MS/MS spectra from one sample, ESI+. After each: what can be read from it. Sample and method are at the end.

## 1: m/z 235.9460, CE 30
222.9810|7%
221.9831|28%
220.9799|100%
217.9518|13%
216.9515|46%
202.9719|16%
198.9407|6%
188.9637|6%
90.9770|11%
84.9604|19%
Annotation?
Likely inorganic or metal-containing ion. Confidence 0.80. RT = 1.1 min

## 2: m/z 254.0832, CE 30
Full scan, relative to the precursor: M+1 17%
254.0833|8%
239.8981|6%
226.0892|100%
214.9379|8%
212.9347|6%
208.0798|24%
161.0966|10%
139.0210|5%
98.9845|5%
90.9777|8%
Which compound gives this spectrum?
Likely iron adduct ion: FeC11H20NO2+. Confidence 0.57. RT = 1.0 min

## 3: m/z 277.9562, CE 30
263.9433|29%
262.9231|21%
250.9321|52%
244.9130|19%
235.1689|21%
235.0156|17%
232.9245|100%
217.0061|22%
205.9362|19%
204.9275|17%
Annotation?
Likely inorganic or metal-containing ion. Confidence 0.80. RT = 1.0 min

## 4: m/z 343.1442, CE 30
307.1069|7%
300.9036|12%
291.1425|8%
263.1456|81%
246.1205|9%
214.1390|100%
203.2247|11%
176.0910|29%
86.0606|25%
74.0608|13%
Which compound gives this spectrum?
Small ions: 86.0606 C4H8NO+, 74.0608 C3H8NO+. RT = 1.0 min

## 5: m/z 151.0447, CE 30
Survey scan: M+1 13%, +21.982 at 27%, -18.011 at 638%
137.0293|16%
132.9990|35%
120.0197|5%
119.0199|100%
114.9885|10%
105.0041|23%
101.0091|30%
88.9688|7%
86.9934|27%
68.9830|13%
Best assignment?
Losses from the precursor: CH4O to 119.0199, C2H6O to 105.0041. RT = 1.0 min

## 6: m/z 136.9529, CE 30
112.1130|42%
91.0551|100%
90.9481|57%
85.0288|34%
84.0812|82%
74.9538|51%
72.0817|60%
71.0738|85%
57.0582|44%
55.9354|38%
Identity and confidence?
Likely iron adduct ion: FeCH5O4+. This scan alone may not settle the call. Confidence 0.93. RT = 1.0 min

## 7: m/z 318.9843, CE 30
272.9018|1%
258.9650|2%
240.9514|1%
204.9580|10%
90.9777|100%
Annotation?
Likely inorganic or metal-containing ion. Confidence 0.65. RT = 1.0 min

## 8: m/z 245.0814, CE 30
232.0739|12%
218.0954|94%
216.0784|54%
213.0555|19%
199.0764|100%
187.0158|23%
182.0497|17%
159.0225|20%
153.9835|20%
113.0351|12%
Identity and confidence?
Losses from the precursor: CH4O to 213.0555, CH2O2 to 199.0764. Small ions: 113.0351 C4H5N2O2+. RT = 1.0 min

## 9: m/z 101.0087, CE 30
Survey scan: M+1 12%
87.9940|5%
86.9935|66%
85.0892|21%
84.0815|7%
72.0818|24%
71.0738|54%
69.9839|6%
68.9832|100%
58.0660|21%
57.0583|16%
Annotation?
Likely magnesium adduct ion: MgC2H5O3+. Confidence 0.76. RT = 1.0 min

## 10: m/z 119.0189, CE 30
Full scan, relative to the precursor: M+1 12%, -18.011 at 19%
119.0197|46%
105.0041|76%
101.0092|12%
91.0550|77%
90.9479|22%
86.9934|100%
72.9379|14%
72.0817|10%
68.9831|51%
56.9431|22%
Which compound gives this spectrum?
Likely magnesium adduct ion: MgC2H7O4+. Confidence 0.87. RT = 1.0 min

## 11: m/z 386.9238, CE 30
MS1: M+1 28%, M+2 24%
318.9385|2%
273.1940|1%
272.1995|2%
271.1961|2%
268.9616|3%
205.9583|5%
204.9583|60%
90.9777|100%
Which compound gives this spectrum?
Likely inorganic or metal-containing ion. Confidence 0.80. RT = 1.1 min

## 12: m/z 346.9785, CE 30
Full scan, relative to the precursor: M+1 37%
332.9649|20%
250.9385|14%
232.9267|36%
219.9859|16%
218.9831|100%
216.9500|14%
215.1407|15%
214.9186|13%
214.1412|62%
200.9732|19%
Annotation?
Likely inorganic or metal-containing ion. Confidence 0.80. RT = 1.0 min

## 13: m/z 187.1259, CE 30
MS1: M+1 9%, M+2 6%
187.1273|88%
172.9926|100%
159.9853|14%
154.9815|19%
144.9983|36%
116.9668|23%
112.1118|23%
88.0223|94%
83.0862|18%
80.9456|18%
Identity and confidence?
Ion C9H19N2S+, likely [M+H]+ of C9H18N2S; structure open. Some main peaks are unassigned, so the spectrum may be mixed. RT = 1.0 min

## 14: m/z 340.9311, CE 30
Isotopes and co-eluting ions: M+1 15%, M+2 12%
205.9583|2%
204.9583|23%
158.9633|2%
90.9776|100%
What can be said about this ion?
Likely inorganic or metal-containing ion. Confidence 0.80. RT = 1.1 min

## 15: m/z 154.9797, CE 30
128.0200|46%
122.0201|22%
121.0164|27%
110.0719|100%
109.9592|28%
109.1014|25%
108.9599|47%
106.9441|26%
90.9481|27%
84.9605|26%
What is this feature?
Losses from the precursor: CH3NO to 109.9592. RT = 1.1 min

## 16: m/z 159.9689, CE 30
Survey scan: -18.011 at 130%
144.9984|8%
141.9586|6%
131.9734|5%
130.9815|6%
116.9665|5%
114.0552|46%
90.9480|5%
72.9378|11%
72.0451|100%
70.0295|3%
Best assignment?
Likely inorganic or metal-containing ion. This scan alone may not settle the call. Confidence 0.78. RT = 0.9 min

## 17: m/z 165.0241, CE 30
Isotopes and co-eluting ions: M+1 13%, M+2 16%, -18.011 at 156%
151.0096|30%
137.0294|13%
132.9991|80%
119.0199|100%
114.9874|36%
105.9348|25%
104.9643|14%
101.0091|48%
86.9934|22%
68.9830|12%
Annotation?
Likely magnesium adduct ion: MgC3H9O6+. Confidence 0.83. RT = 1.0 min

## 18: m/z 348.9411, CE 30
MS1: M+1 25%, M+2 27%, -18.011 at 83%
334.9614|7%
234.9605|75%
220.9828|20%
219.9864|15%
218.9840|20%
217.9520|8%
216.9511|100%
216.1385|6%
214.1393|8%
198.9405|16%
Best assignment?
Likely inorganic or metal-containing ion. Confidence 0.80. RT = 1.0 min

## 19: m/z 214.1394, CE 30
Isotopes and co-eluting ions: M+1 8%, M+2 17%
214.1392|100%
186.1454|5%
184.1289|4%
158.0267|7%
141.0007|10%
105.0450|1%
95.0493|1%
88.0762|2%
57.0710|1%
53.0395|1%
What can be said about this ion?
Losses from the precursor: CO to 186.1454, CH2O to 184.1289. RT = 1.0 min

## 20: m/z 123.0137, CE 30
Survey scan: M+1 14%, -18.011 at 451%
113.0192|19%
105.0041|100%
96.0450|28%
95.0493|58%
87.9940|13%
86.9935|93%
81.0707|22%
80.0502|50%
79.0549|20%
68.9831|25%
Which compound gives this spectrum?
Losses from the precursor: H2O to 105.0041, 2 H2O to 86.9935, 3 H2O to 68.9831. RT = 1.0 min

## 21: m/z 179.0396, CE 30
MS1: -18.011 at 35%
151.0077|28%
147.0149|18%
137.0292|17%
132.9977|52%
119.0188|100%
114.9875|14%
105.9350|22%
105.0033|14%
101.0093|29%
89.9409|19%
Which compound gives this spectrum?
Losses from the precursor: CH4O to 147.0149, C2H2O to 137.0292, C2H6O to 132.9977, C2H4O2 to 119.0188. RT = 1.0 min

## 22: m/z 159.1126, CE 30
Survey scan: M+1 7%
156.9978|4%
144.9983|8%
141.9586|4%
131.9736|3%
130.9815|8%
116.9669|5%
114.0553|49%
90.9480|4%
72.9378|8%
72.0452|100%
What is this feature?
Tentatively N,N-dimethylmorpholine-4-carboxamide, CN(C)C(=O)N1CCOCC1 or a related isomer (C7H14N2O2, [M+H]+). Confidence 0.51. RT = 0.9 min.
Assigned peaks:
72.0452 C3H6NO+ loss of C4H9NO
114.0553 C5H8NO2+ loss of C2H7N
Structure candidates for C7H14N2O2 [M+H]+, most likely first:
N,N-dimethylmorpholine-4-carboxamide, CN(C)C(=O)N1CCOCC1 (0.40)
something else (0.60)

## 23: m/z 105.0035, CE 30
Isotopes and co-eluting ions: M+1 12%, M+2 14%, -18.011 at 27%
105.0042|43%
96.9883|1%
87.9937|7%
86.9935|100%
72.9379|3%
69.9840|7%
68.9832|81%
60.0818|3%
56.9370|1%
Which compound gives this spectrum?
Losses from the precursor: H2O to 86.9935, 2 H2O to 68.9832. RT = 1.0 min

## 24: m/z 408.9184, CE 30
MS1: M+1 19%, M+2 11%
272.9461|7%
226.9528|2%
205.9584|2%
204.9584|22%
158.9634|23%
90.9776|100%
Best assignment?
Likely inorganic or metal-containing ion. Confidence 0.80. RT = 1.1 min

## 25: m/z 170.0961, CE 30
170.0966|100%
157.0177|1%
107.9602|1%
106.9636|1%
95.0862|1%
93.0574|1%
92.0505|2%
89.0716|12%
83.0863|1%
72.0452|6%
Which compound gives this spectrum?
Ion formula C12H12N+; adduct and structure open. RT = 1.0 min

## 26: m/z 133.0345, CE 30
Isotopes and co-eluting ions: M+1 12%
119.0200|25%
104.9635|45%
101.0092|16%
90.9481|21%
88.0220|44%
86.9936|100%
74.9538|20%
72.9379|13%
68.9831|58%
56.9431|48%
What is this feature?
Losses from the precursor: CH4O to 101.0092, C2H6O to 86.9936. RT = 1.0 min

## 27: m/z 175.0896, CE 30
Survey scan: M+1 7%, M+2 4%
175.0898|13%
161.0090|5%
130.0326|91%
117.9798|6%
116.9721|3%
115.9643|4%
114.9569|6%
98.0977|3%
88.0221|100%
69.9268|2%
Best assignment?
Ion C7H15N2OS+, likely [M+H]+ of C7H14N2OS; structure open. Confidence 0.89. RT = 0.9 min.
Assigned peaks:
88.0221 C3H6NS+ loss of C4H9NO
130.0326 C5H8NOS+ loss of C2H7N
175.0898 C7H15N2OS+ precursor
Structure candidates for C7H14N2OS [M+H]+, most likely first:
N,N-dimethylmorpholine-4-carbothioamide, CN(C)C(=S)N1CCOCC1 (0.37)
something else (0.63)

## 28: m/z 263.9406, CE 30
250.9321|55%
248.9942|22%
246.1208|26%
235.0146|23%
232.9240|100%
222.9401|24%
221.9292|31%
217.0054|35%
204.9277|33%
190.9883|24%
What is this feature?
Likely inorganic or metal-containing ion. Confidence 0.80. RT = 1.0 min

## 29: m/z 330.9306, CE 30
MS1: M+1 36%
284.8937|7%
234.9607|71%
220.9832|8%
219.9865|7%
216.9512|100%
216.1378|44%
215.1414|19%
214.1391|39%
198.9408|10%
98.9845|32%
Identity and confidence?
Likely inorganic or metal-containing ion. Confidence 0.80. RT = 1.0 min

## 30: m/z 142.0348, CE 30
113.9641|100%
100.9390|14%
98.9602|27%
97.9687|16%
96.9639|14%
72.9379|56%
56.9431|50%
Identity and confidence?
Likely inorganic or metal-containing ion. Confidence 0.80. RT = 1.0 min

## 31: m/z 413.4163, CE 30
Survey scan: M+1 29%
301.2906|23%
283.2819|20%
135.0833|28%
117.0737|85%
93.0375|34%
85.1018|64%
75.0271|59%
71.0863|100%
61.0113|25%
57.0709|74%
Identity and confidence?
Small ions: 85.1018 C6H13+, 71.0863 C5H11+. RT = 0.9 min

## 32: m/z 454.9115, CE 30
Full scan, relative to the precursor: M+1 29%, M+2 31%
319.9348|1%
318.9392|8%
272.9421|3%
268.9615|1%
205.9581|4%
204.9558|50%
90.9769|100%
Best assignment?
Likely inorganic or metal-containing ion. Confidence 0.80. RT = 1.1 min

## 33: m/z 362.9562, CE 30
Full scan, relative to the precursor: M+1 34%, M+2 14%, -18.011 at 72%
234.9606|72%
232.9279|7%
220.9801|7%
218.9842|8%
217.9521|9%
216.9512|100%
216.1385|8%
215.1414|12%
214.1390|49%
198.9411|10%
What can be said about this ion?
Likely inorganic or metal-containing ion. Confidence 0.80. RT = 1.0 min

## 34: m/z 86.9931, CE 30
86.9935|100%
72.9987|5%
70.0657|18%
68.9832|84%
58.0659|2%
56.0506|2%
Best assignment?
Losses from the precursor: H2O to 68.9832. RT = 1.0 min

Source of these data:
Organism: Homo sapiens
Mass spectrometer: Agilent 6545 QTOF
Genotype: control (empty vector)
Strain: MDA-MB-231
Extract: 80% methanol
Material: breast cancer cells
Sample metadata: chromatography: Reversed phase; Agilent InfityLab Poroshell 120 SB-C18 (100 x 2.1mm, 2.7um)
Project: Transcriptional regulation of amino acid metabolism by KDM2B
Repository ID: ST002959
